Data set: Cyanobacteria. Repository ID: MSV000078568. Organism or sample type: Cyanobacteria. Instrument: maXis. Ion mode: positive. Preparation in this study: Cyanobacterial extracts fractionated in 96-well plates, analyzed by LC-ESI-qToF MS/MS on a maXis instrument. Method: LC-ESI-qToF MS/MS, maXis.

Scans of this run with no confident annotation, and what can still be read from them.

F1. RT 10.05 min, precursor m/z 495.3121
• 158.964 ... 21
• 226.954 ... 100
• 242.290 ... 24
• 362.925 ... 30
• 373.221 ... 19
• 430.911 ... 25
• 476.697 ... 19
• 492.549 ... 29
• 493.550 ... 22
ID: Tentative composition C29H44NaO5+. Another ion of the same compound would help confirm this.

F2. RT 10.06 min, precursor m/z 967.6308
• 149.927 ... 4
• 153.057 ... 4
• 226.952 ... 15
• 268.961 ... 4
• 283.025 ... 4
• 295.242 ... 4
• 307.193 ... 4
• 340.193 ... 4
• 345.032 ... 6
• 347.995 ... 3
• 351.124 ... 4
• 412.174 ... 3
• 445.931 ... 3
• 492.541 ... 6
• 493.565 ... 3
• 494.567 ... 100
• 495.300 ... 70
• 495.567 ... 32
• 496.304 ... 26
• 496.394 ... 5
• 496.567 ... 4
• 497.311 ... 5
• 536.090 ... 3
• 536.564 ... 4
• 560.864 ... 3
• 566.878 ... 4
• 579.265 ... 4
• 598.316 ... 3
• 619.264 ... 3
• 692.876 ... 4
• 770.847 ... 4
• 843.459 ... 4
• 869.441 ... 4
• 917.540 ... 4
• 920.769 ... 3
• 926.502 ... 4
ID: Tentative composition C51H93NaO13P+. Some main peaks are unassigned, so the spectrum may be mixed.

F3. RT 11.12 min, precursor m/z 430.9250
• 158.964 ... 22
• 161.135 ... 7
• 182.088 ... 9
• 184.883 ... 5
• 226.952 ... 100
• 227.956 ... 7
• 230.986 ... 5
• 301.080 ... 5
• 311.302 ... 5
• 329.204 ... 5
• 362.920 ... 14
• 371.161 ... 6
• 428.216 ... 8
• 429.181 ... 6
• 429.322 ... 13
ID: Reads as inorganic or metal-containing ion. (p = 0.80)
